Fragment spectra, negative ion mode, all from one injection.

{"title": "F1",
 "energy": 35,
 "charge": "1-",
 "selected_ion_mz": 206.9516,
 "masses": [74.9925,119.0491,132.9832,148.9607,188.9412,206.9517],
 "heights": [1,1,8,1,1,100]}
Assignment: Likely inorganic or metal-containing ion. This scan alone may not settle the call. Estimated probability 0.78. It comes off at 11.5 min.

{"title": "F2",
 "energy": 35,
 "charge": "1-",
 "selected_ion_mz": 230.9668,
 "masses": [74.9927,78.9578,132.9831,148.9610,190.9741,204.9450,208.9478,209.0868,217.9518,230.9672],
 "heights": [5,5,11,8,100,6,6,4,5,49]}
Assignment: Likely inorganic or metal-containing ion. Estimated probability 0.80. It comes off at 11.6 min.

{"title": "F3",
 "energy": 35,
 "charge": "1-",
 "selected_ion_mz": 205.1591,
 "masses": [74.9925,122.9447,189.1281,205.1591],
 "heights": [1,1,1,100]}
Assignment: Tentative composition C14H21O-. It comes off at 11.6 min.

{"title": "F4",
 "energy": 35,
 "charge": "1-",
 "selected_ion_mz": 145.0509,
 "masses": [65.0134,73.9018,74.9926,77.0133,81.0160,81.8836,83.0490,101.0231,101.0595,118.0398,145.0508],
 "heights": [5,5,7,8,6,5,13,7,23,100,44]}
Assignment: Tentative composition C6H9O4-. The call may need more than this one scan. Much of the strong signal is not assigned to this ion. The spectrum may be mixed. It comes off at 11.6 min.

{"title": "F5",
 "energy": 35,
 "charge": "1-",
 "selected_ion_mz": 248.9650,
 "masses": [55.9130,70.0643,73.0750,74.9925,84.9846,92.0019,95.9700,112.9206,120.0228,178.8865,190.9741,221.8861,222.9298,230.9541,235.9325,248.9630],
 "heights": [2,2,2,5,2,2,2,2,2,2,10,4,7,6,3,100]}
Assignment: Likely inorganic or metal-containing ion. Estimated probability 0.65. It comes off at 11.6 min.

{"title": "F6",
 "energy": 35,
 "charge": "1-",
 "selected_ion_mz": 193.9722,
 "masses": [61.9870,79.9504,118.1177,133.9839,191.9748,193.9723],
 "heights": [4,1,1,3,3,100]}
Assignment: Likely inorganic or metal-containing ion. Estimated probability 0.80. It comes off at 11.7 min.

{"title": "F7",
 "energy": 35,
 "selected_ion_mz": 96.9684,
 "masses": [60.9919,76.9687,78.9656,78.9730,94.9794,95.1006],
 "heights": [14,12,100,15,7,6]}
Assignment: Likely inorganic or metal-containing ion. Estimated probability 0.80. It comes off at 11.7 min.

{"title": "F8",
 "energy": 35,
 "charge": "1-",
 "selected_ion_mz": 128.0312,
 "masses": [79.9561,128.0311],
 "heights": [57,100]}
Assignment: Likely inorganic or metal-containing ion. This scan alone may not settle the call. Estimated probability 0.78. It comes off at 11.7 min.

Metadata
MS platform: Q Exactive
Method: HILIC negative mode DDA
Run type: pooled QC
This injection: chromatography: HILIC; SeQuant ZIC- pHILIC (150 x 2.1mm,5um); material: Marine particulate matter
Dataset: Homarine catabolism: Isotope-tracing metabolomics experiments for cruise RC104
